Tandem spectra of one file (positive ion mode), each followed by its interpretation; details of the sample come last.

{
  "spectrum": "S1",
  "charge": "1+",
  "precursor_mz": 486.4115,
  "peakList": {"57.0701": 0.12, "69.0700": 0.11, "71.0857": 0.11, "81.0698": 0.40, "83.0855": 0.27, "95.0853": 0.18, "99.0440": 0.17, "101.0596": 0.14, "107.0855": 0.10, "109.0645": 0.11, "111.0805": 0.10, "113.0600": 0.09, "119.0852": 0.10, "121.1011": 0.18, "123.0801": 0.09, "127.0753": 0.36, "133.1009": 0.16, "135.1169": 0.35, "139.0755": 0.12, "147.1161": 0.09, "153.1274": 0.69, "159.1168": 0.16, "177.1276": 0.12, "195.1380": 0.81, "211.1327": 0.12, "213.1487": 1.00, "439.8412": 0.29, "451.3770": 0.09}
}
Best ion formula, uncertain: C26H57NNaO5+. Another ion of the same compound would help confirm this. (p = 0.57). Retention 560 s.
Peak formulas, by exact mass: 57.0701 C4H9+ | 69.0700 C5H9+ | 71.0857 C5H11+ | 81.0698 C6H9+ | 83.0855 C6H11+ | 95.0853 C7H11+ | 99.0440 C5H7O2+ | 101.0596 C5H9O2+ | 107.0855 C8H11+ | 109.0645 C7H9O+ | 111.0805 C7H11O+ | 113.0600 C6H9O2+ | 119.0852 C9H11+ | 123.0801 C8H11O+ | 127.0753 C7H11O2+ | 133.1009 C10H13+ | 135.1169 C10H15+ | 139.0755 C8H11O2+ | 147.1161 C11H15+ | 153.1274 C10H17O+ | 159.1168 C12H15+ | 177.1276 C12H17O+ | 195.1380 C12H19O2+ | 213.1487 C12H21O3+

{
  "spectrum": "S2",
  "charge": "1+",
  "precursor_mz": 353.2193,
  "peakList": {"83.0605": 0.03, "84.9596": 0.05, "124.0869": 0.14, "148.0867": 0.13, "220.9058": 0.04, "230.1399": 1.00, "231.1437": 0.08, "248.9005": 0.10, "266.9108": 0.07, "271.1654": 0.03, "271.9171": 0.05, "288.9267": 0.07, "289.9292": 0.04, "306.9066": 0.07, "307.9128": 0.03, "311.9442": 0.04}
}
Best ion formula, uncertain: C18H25N8+. Another ion of the same compound would help confirm this. (p = 0.80). Retention 733 s.
Peak formulas, by exact mass: 124.0869 C6H10N3+ | 148.0867 C8H10N3+ | 230.1399 C12H16N5+ (loss of C6H9N3)

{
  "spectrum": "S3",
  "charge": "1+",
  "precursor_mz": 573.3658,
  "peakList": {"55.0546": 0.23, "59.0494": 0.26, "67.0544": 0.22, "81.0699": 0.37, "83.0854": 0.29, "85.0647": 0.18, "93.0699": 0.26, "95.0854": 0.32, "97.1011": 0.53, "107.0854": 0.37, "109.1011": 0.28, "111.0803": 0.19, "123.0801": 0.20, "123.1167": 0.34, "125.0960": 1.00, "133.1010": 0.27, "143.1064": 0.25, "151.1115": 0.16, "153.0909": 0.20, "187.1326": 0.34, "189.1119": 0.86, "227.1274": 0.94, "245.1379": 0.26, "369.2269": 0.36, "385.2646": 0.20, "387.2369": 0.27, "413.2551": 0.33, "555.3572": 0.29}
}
Ranked ion formulas (unconfirmed): C34H50N2NaO4+, score 0.20. By mass alone: 151.1115 C10H15O+, 143.1064 C8H15O2+, 133.1010 C10H13+, 123.1167 C9H15+, 123.0801 C8H11O+, 111.0803 C7H11O+, 109.1011 C8H13+, 107.0854 C8H11+, 97.1011 C7H13+, 95.0854 C7H11+, 93.0699 C7H9+, 85.0647 C5H9O+, 83.0854 C6H11+, 81.0699 C6H9+, 67.0544 C5H7+, 59.0494 C3H7O+, 55.0546 C4H7+. Retention 369 s.

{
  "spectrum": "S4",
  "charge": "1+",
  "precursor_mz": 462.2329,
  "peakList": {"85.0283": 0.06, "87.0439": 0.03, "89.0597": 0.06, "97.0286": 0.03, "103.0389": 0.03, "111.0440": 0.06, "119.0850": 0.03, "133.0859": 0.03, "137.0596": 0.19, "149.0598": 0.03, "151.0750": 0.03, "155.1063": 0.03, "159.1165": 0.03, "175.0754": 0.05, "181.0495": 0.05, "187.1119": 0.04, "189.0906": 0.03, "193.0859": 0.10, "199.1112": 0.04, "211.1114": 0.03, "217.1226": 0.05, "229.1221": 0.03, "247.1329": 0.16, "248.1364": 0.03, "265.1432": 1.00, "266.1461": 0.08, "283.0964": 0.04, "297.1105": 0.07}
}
Tentatively dihydrophaseic acid 4-O-glucoside, CC(C=CC1(O)C2(C)COC1(C)CC(OC1OC(CO)C(O)C(O)C1O)C2)=CC(=O)O or a related isomer (C21H32O10, [M+NH4]+). (p = 0.64). Retention 167 s.
Chance of each structure for C21H32O10 [M+NH4]+: dihydrophaseic acid 4-O-glucoside, CC(C=CC1(O)C2(C)COC1(C)CC(OC1OC(CO)C(O)C(O)C1O)C2)=CC(=O)O: 0.41 | CC1C2(OC3OC(CO)C(O)C(O)C3O)CC34CC(=O)OC3(CC(O)C4C)C1(C)CO2: 0.11 | something else: 0.48
Peak formulas, by exact mass: 85.0283 C4H5O2+ | 89.0597 C4H9O2+ | 111.0440 C6H7O2+ | 137.0596 C8H9O2+ | 175.0754 C11H11O2+ | 181.0495 C9H9O4+ | 187.1119 C13H15O+ | 193.0859 C11H13O3+ | 217.1226 C14H17O2+ | 247.1329 C15H19O3+ | 265.1432 C15H21O4+ (loss of C6H15NO6)

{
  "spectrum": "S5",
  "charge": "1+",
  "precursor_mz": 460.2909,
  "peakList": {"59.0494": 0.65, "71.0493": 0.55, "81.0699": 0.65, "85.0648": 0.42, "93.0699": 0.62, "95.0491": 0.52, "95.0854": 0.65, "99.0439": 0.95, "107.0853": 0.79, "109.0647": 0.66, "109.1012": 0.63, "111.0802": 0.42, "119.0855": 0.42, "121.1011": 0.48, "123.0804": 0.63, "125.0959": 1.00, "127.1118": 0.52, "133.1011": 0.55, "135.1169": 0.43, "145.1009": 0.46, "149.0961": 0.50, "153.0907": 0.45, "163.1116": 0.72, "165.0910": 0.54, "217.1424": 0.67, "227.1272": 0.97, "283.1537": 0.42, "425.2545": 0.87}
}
Likely formula C23H38O8 ([M+NH4]+, ion C23H42NO8+). (p = 0.87). Retention 307 s.
Peak formulas, by exact mass: 59.0494 C3H7O+ | 71.0493 C4H7O+ | 81.0699 C6H9+ | 85.0648 C5H9O+ | 93.0699 C7H9+ | 95.0491 C6H7O+ | 95.0854 C7H11+ | 99.0439 C5H7O2+ | 107.0853 C8H11+ | 109.0647 C7H9O+ | 109.1012 C8H13+ | 111.0802 C7H11O+ | 119.0855 C9H11+ | 123.0804 C8H11O+ | 127.1118 C8H15O+ | 133.1011 C10H13+ | 135.1169 C10H15+ | 145.1009 C11H13+ | 149.0961 C10H13O+ | 153.0907 C9H13O2+ | 163.1116 C11H15O+ | 165.0910 C10H13O2+ | 217.1424 C11H21O4+ | 227.1272 C12H19O4+ | 283.1537 C15H23O5+ (loss of C8H19NO3) | 425.2545 C23H37O7+ (loss of H2O + NH3)

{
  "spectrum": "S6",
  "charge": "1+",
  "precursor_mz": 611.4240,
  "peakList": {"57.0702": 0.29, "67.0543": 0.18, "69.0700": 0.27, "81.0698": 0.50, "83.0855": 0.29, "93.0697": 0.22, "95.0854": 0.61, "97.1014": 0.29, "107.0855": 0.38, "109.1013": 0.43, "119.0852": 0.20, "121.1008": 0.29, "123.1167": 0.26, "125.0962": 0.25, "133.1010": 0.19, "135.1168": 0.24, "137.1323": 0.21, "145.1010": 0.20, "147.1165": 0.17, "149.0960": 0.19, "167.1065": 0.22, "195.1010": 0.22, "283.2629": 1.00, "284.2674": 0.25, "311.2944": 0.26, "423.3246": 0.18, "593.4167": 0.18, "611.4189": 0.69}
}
Ranked ion formulas (unconfirmed): C33H59N2O8+, score 0.36. By mass alone: 149.0960 C10H13O+, 147.1165 C11H15+, 145.1010 C11H13+, 137.1323 C10H17+, 135.1168 C10H15+, 133.1010 C10H13+, 123.1167 C9H15+, 119.0852 C9H11+, 109.1013 C8H13+, 107.0855 C8H11+, 97.1014 C7H13+, 95.0854 C7H11+, 93.0697 C7H9+, 83.0855 C6H11+, 81.0698 C6H9+, 69.0700 C5H9+, 67.0543 C5H7+, 57.0702 C4H9+. Retention 495 s.

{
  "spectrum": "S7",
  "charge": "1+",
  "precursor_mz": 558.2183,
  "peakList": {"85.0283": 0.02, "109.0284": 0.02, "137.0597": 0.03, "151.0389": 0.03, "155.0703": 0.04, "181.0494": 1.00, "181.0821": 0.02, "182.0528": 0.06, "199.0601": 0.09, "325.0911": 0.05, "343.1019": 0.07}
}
Best ion formula, uncertain: C25H36NO13+. (p = 0.51). Retention 193 s.
Peak formulas, by exact mass: 181.0494 C9H9O4+ | 199.0601 C9H11O5+ | 325.0911 C15H17O8+ | 343.1019 C15H19O9+

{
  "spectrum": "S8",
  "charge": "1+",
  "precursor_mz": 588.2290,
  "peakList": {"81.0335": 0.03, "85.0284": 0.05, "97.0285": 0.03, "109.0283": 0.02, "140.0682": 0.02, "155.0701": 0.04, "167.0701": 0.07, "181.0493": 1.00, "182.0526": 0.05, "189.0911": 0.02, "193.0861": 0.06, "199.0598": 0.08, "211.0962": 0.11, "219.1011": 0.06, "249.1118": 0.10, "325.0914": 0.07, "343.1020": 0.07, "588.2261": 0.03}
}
Likely formula C26H34O14 ([M+NH4]+, ion C26H38NO14+). (p = 0.72). Retention 181 s.
Peak formulas, by exact mass: 85.0284 C4H5O2+ | 167.0701 C9H11O3+ | 181.0493 C9H9O4+ | 193.0861 C11H13O3+ | 199.0598 C9H11O5+ | 211.0962 C11H15O4+ | 219.1011 C13H15O3+ | 249.1118 C14H17O4+ | 325.0914 C15H17O8+ | 343.1020 C15H19O9+ | 588.2261 C26H38NO14+ precursor

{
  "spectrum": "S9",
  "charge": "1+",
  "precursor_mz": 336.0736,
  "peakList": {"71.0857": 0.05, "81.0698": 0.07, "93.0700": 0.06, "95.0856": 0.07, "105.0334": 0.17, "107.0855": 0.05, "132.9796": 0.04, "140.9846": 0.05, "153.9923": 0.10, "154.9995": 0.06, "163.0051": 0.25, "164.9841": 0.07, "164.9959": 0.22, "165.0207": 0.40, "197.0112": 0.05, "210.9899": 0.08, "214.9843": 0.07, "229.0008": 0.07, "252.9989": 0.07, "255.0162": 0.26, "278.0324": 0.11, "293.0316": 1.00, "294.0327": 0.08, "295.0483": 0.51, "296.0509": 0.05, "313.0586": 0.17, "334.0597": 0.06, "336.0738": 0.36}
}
Ranked ion formulas (unconfirmed): C10H21NNaO6P2+, score 0.10. By mass alone: 107.0855 C8H11+, 95.0856 C7H11+, 93.0700 C7H9+, 81.0698 C6H9+. Retention 403 s.

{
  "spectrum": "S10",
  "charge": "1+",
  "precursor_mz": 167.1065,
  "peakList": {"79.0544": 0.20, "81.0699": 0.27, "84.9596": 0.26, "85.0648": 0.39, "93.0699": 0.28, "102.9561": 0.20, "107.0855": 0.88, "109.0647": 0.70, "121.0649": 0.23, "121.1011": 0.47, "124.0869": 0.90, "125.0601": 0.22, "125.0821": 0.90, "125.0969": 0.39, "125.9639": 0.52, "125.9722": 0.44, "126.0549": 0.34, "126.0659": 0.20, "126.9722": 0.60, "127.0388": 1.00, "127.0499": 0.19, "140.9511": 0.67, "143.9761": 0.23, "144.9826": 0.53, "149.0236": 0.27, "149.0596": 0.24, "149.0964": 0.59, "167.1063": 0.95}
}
Ion formula C10H15O2+; adduct and structure open. Retention 496 s.

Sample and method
Source given for the study: built environment
Instrument: Q Exactive
Study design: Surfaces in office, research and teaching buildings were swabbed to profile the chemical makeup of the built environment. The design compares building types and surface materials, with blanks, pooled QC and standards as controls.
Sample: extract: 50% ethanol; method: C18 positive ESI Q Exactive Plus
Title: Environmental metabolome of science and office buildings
Tags: built environment
